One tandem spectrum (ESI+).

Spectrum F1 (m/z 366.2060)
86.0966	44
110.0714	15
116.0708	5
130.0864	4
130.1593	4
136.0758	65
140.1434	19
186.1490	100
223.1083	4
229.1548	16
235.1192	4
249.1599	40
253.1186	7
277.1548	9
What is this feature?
Ranked ion formulas (unconfirmed): C15H32N3O5S+ (81% of fragment height). Small ions: 140.1434 C9H18N+, 86.0966 C5H12N+. RT 1.4 min.

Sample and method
Organism or sample type: Amycolatopsis
Acquired on: Q-Exactive
Study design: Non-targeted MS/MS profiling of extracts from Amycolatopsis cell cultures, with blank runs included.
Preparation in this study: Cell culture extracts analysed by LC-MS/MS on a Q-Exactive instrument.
Material: cell culture extract
Method: Q-Exactive LC-MS/MS
Title: Amycolatopsis Extracts
